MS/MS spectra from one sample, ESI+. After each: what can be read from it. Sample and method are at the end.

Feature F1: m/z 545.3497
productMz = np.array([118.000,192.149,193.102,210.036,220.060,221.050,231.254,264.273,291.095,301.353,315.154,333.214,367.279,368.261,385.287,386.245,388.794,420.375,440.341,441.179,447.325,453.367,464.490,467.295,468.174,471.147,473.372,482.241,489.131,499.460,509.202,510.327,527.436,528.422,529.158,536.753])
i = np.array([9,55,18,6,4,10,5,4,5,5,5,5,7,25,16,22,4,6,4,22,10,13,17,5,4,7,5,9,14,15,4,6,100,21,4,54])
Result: Tentative composition C31H50N2O4P+. Another ion of the same compound would help confirm this. Much of the strong signal is not assigned to this ion. RT 2.8 min.

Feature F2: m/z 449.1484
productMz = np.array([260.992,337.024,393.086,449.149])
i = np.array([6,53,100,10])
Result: Tentative composition C19H31O8P2+. A better scan would help confirm this. Confidence 0.71. RT 2.8 min.
Ranked candidates for C19H30O8P2 [M+H]+: CC(C)(C)c1ccc(OP2(=O)OCC3(COP(=O)(O)OC3)CO2)c(C(C)(C)C)c1, p=0.32; other, p=0.68
Peak formulas, by exact mass: m/z 260.992 C5H11O8P2+; m/z 337.024 C11H15O8P2+; m/z 393.086 C15H23O8P2+ (C4H8 lost); m/z 449.149 C19H31O8P2+ (precursor)

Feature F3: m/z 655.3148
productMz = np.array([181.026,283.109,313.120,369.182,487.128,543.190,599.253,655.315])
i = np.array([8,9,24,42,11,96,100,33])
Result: Mass differences fit C4H8 to 599.253. Tentative formulas, best first: C33H53O9P2+ (100% of fragment height); C38H49NaO6P+ (100% of fragment height). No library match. RT 2.9 min.

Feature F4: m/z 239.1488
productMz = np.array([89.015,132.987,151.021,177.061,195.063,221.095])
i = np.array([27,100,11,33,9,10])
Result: The ion is C10H23O6+. A better scan would help confirm this. Much of the strong signal is not assigned to this ion. RT 3.0 min.

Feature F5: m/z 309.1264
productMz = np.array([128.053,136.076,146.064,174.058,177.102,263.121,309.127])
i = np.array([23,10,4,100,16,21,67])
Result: [M+H]+ of C15H20N2O3S, probably benzylpenilloic acid, CC1(C)SC(CNC(=O)Cc2ccccc2)NC1C(=O)O. Confidence 0.78. RT 3.0 min.
Ranked candidates for C15H20N2O3S [M+H]+: benzylpenilloic acid, CC1(C)SC(CNC(=O)Cc2ccccc2)NC1C(=O)O, p=0.78; other, p=0.22
Peak formulas, by exact mass: m/z 128.053 C6H10NS+; m/z 136.076 C8H10NO+ from *NC(=O)Cc1ccccc1; m/z 146.064 C6H12NOS+; m/z 174.058 C7H12NO2S+ from *CC1NC(C(=O)O)C(C)(C)S1; m/z 177.102 C10H13N2O+; m/z 263.121 C14H19N2OS+ (CH2O2 lost); m/z 309.127 C15H21N2O3S+ (precursor)

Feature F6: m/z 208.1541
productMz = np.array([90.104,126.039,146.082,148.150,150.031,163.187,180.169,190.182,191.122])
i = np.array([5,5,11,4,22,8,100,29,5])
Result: Tentative composition C9H22NO4+. A better scan would help confirm this. Much of the strong signal is not assigned to this ion. RT 3.1 min.

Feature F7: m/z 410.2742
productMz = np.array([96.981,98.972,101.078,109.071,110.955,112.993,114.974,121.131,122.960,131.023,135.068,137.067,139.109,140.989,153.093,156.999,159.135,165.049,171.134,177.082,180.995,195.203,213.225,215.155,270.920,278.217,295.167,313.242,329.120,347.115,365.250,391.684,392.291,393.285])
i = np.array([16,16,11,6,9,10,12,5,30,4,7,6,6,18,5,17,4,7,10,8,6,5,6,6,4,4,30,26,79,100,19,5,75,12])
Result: Tentative composition C19H40NO8+. A better scan would help confirm this. Much of the strong signal is not assigned to this ion. RT 3.2 min.

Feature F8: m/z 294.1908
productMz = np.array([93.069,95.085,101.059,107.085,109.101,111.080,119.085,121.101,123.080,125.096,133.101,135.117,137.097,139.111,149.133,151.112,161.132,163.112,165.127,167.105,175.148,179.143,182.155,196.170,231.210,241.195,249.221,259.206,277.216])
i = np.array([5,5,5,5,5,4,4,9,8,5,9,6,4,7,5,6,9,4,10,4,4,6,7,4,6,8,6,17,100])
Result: Tentative composition C13H28NO6+. A better scan would help confirm this. Much of the strong signal is not assigned to this ion. RT 3.2 min.

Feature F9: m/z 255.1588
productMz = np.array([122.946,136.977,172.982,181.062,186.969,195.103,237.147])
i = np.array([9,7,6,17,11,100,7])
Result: The ion is C14H23O4+. A better scan would help confirm this. RT 3.3 min.

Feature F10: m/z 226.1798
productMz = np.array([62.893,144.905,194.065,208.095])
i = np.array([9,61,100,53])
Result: Tentative composition C13H24NO2+. A better scan would help confirm this. Much of the strong signal is not assigned to this ion. RT 3.3 min.

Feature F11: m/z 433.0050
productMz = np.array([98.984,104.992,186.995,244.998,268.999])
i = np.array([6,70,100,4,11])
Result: Probably not a sample metabolite as such: salt cluster ion, C10H15O10Na6+. Confidence 0.87. RT 3.3 min.

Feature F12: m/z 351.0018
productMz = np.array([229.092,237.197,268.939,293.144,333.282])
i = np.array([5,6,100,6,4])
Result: Probably not a sample metabolite as such: salt cluster ion, C8H12O8Na5+. A better scan would help confirm this. Confidence 0.95. RT 3.3 min.

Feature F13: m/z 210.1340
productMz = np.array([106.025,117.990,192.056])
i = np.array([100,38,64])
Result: Tentative composition C8H20NO5+. A better scan would help confirm this. Much of the strong signal is not assigned to this ion. RT 3.4 min.

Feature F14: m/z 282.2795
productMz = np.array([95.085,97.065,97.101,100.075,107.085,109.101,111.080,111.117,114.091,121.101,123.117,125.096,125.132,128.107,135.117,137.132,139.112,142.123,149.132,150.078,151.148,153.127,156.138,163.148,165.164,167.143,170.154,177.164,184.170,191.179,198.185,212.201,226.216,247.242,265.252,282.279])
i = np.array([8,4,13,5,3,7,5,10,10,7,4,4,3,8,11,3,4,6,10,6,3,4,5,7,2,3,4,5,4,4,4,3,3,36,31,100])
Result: Tentatively the lipid FA 18:1 amide (C18H35NO, [M+H]+). Confidence 0.61. RT 3.4 min.
Peak formulas, by exact mass: m/z 95.085 C7H11+; m/z 97.065 C6H9O+; m/z 97.101 C7H13+; m/z 100.075 C5H10NO+; m/z 107.085 C8H11+; m/z 109.101 C8H13+; m/z 111.080 C7H11O+; m/z 111.117 C8H15+; m/z 114.091 C6H12NO+; m/z 121.101 C9H13+; m/z 123.117 C9H15+; m/z 125.096 C8H13O+; m/z 125.132 C9H17+; m/z 128.107 C7H14NO+; m/z 135.117 C10H15+; m/z 137.132 C10H17+; m/z 139.112 C9H15O+; m/z 142.123 C8H16NO+; m/z 149.132 C11H17+; m/z 151.148 C11H19+; m/z 153.127 C10H17O+; m/z 156.138 C9H18NO+; m/z 165.164 C12H21+; m/z 167.143 C11H19O+; m/z 170.154 C10H20NO+; m/z 184.170 C11H22NO+ (C7H14 lost); m/z 198.185 C12H24NO+ (C6H12 lost); m/z 212.201 C13H26NO+ (C5H10 lost); m/z 226.216 C14H28NO+ (C4H8 lost); m/z 247.242 C18H31+ (H2O + NH3 lost); m/z 265.252 C18H33O+ (NH3 lost); m/z 282.279 C18H36NO+ (precursor)

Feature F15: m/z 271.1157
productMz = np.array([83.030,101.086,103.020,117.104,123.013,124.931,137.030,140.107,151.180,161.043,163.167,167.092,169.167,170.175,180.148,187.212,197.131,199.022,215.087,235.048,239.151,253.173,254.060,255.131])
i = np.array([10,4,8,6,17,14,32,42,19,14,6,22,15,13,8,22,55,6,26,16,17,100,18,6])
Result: Small ions: 167.092 C6H15O5+, 140.107 C8H14NO+. No confident formula. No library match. RT 3.5 min.

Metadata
Sample origin: Homo sapiens
Acquired on: LTQ Orbitrap Velos
Preparation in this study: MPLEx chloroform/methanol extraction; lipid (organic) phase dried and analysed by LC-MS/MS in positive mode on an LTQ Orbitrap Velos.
Material: Calu-3 2B4 cells
Time: 18 hours
Method: lipidomics, positive mode
Treatment: MERS-CoV delta35 mutant infection
Project: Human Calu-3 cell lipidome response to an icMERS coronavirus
